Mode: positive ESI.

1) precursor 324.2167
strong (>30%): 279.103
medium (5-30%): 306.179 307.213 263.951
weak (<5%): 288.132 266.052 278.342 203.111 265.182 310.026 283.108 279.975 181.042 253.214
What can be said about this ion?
Ion formula probably C18H30NO4+. Much of the strong signal is not assigned to this ion. Elutes at 687 s.

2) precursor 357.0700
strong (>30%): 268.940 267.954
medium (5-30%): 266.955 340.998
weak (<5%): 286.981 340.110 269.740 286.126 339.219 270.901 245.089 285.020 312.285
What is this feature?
Reads as inorganic or metal-containing ion. Estimated probability 0.65. Elutes at 1734 s.

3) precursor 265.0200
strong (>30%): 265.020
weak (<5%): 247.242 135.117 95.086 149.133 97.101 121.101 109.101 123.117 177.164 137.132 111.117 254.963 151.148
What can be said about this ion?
No confident formula. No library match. Elutes at 1438 s.

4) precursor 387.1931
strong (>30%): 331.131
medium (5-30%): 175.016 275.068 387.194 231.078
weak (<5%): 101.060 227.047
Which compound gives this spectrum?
Neutral losses: C4H8 to 331.131. Formula candidates: C19H32O6P+ 0.48. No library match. Elutes at 489 s.

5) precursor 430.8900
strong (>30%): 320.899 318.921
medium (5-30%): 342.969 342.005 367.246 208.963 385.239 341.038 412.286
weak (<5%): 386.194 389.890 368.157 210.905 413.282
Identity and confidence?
Reads as inorganic or metal-containing ion. A better scan would help confirm this. Estimated probability 0.77. Elutes at 120 s.

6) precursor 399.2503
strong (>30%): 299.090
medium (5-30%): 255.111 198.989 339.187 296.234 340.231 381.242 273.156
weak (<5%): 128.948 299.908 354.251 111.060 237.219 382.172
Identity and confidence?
Ion formula probably C18H40O7P+. A better scan would help confirm this. Much of the strong signal is not assigned to this ion. Elutes at 1001 s.

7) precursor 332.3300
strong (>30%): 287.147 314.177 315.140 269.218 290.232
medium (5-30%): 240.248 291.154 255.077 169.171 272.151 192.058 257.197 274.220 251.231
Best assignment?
No confident formula. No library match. Elutes at 1134 s.

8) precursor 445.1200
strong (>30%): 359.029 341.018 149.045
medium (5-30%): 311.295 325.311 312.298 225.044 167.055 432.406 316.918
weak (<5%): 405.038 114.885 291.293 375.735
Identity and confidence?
Reads as siloxane background ion. Estimated probability 0.95. Elutes at 1646 s.

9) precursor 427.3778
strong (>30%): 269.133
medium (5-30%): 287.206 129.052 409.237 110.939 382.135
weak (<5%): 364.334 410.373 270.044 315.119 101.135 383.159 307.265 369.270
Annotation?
The ion is C26H51O4+. A better scan would help confirm this. Much of the strong signal is not assigned to this ion. Elutes at 573 s.

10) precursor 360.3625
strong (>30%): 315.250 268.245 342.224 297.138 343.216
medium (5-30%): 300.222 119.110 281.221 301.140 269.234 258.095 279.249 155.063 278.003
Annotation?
The ion is C25H46N+. A better scan would help confirm this. Elutes at 1399 s.

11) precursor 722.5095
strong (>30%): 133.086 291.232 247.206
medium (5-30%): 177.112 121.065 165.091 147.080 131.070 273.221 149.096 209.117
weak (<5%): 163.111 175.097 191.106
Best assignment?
Formula candidates: C41H73NO7P+ 0.57. Top candidate: [M+H]+ of C41H72NO7P. Assuming C41H73NO7P+: assigned ions: 291.232 C19H31O2+, 273.221 C19H29O+, 247.206 C17H27O+, 209.117 C12H17O3+, 191.106 C12H15O2+, 175.097 C8H15O4+, 165.091 C10H13O2+, 163.111 C11H15O+, 149.096 C10H13O+, 147.080 C10H11O+, 131.070 C6H11O3+, 121.065 C8H9O+. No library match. Elutes at 868 s.

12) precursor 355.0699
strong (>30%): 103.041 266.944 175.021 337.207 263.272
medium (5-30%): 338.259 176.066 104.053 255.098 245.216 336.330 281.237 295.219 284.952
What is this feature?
Reads as siloxane background ion. A better scan would help confirm this. Estimated probability 0.93. Elutes at 1274 s.

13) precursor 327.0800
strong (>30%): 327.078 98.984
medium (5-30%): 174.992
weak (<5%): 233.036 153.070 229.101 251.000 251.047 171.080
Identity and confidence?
Ion formula probably C11H16N2NaO8+. This spectrum alone may not be enough to confirm it. Estimated probability 0.52. Elutes at 449 s.
Chance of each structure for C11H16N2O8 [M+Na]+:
spaglumic acid, CC(=O)NC(CC(=O)O)C(=O)NC(CCC(=O)O)C(=O)O 7%
CC(=O)NC(CC(=O)NC(CCC(=O)O)C(=O)O)C(=O)O 4%
not listed 89%

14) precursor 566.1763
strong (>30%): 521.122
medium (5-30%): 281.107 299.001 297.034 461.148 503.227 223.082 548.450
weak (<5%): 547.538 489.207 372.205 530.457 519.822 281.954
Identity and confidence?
Formula candidates: C28H28N3O10+ 0.11. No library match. Elutes at 1756 s.

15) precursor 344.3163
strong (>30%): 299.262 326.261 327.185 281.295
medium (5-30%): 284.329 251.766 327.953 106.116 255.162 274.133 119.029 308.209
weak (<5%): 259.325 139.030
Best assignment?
Ion formula probably C20H42NO3+. Much of the strong signal is not assigned to this ion. Elutes at 1502 s.

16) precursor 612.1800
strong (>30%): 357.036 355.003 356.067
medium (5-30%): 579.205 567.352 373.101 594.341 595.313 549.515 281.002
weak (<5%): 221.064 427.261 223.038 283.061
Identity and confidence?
Reads as siloxane background ion. A better scan would help confirm this. Estimated probability 0.93. Elutes at 405 s.

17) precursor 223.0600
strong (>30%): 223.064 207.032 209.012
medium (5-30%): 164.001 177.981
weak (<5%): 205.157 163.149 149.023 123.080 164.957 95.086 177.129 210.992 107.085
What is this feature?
Reads as siloxane background ion. Estimated probability 0.95. Elutes at 608 s.

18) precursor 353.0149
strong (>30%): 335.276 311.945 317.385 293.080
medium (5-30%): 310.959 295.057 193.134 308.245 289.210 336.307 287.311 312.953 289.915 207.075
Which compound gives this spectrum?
No confident formula. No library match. Elutes at 90 s.

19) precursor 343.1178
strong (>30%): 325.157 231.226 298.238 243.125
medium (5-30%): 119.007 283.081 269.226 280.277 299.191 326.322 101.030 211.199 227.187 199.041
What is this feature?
The ion is C19H19O6+. A better scan would help confirm this. Much of the strong signal is not assigned to this ion. Elutes at 357 s.

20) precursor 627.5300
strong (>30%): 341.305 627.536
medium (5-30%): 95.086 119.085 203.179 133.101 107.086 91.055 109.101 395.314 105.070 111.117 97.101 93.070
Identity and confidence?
Low-mass fragments fit 133.101 C10H13+, 119.085 C9H11+, 111.117 C8H15+, 109.101 C8H13+, 107.086 C8H11+, 105.070 C8H9+, 97.101 C7H13+, 95.086 C7H11+, 93.070 C7H9+, 91.055 C7H7+. Formula candidates: C36H71N2O6+ 0.50. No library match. Elutes at 458 s.

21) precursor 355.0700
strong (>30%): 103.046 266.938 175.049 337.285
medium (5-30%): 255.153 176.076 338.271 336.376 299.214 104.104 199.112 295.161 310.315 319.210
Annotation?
Reads as siloxane background ion. A better scan would help confirm this. Estimated probability 0.93. Elutes at 925 s.

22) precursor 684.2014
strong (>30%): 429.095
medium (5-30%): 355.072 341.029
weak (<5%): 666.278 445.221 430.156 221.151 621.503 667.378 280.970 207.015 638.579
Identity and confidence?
Reads as siloxane background ion. A better scan would help confirm this. Estimated probability 0.93. Elutes at 692 s.

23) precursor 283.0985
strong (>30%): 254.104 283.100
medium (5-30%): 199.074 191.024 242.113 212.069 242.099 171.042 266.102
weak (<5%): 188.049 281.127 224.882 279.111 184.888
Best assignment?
Reads as metal adduct ion. Estimated probability 0.55. Elutes at 13 s.

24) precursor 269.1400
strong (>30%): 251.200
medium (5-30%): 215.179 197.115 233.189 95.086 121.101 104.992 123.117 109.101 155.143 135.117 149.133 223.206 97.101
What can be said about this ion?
Low-mass fragments fit 149.133 C11H17+, 135.117 C10H15+, 123.117 C9H15+, 121.101 C9H13+, 109.101 C8H13+, 97.101 C7H13+, 95.086 C7H11+. No confident formula. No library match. Elutes at 330 s.

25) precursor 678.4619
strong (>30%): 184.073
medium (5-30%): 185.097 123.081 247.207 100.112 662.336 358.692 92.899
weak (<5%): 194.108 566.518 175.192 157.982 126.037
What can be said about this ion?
Low-mass fragments fit 123.081 C8H11O+, 100.112 C6H14N+. No confident formula. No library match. Elutes at 1264 s.

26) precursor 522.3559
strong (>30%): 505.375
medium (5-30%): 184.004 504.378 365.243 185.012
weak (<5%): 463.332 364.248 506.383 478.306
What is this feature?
Ion formula probably C26H53NO7P+. Much of the strong signal is not assigned to this ion. Elutes at 1182 s.

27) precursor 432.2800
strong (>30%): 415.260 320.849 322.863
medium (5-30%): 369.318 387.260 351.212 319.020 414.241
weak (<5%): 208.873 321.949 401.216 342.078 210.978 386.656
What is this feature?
Ion formula probably C18H42NO10+. A better scan would help confirm this. Elutes at 241 s.

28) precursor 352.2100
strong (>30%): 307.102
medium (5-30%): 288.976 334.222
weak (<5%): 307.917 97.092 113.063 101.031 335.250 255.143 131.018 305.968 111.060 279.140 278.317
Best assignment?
Ion formula probably C19H30NO5+. A better scan would help confirm this. Much of the strong signal is not assigned to this ion. Elutes at 343 s.

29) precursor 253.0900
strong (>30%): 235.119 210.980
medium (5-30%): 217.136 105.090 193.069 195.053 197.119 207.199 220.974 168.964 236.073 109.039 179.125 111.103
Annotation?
Neutral losses: C2H4O2 to 193.069. Low-mass fragments fit 109.039 C5H5N2O+. No confident formula. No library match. Elutes at 503 s.

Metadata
Source: Mus musculus
Acquired on: LTQ Orbitrap Velos
Study design: Mouse lungs were collected after infection with wild-type H7N9 influenza virus, mutant H7N9 viruses or mock inoculum. Lipidomics was measured at 1, 2, 4 and 7 days post infection to follow the host lipid response over time.
Method: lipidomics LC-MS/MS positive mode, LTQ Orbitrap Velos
Material: lung
Treatment: mock infection (PBS)
Time: 4 days
Project: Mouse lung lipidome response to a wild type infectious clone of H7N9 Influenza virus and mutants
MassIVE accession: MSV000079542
